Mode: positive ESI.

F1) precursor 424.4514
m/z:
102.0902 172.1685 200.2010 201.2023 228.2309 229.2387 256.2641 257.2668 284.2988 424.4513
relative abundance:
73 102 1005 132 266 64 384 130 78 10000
[M+H]+ of C28H57NO; a weak lead is N-octadecyldecanamide, CCCCCCCCCCCCCCCCCCNC(=O)CCCCCCCCC or something close to it. This scan alone may not settle the call. RT = 11.4 min.
Peaks: 424.4513 C28H58NO+ (precursor) | 256.2641 C16H34NO+ (C12H24 lost) | 200.2010 C12H26NO+
Ranked candidates for C28H57NO [M+H]+: N-octadecyldecanamide, CCCCCCCCCCCCCCCCCCNC(=O)CCCCCCCCC (0.29) | N-hexadecyldodecanamide, CCCCCCCCCCCCCCCCNC(=O)CCCCCCCCCCC (0.14) | N-dodecylhexadecanamide, CCCCCCCCCCCCCCCC(=O)NCCCCCCCCCCCC (0.09) | something else (0.48)

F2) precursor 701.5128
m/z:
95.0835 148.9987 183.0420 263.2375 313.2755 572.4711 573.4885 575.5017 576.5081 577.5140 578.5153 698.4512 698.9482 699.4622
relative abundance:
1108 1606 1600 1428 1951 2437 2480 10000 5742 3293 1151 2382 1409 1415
[M+H]+ of C39H73O8P; a weak lead is CCCCCC=CCC=CCCCCCCCC(=O)OCC(COP(=O)(O)OCC)OC(=O)CCCCCCCCCCCCCCC or something close to it. RT = 11.4 min

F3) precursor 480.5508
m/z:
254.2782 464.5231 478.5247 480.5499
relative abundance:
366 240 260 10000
Ion formula probably C33H70N+. This scan alone may not settle the call. RT = 11.6 min

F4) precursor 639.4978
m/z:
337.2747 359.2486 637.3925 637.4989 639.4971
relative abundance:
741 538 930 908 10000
Ion formula probably C41H67O5+. RT = 11.6 min

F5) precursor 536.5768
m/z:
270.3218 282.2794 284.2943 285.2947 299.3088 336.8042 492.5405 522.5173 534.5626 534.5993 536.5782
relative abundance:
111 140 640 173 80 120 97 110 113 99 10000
The ion is C36H74NO+. This scan alone may not settle the call. RT = 11.7 min

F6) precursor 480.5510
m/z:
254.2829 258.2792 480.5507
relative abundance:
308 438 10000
The ion is C33H70N+. This scan alone may not settle the call. RT = 11.7 min

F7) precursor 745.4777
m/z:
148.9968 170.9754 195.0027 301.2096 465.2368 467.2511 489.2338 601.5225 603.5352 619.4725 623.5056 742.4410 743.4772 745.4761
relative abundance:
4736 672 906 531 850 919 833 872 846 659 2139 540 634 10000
Ion formula probably C41H71NaO8P+. Another ion of the same compound would help confirm this. RT = 11.8 min.
Peaks: 745.4761 C41H71NaO8P+ (precursor) | 603.5352 C39H71O4+ (C2NaO4P lost) | 465.2368 C23H39NaO6P+ | 195.0027 C3H9NaO6P+ | 148.9968 C2H7NaO4P+

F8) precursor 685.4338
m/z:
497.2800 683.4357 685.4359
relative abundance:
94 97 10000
The ion is C42H63NaO4P+. Another ion of the same compound would help confirm this. RT = 11.8 min

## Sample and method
Source given for the study: food metagenome
MS platform: maXis
Study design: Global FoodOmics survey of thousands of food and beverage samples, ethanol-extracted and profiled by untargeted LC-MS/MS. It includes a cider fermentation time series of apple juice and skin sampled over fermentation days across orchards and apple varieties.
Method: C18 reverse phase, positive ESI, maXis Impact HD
Material: food
Extract: ethanol-water
Study: GFOP - Food - Plate1-26;28
MassIVE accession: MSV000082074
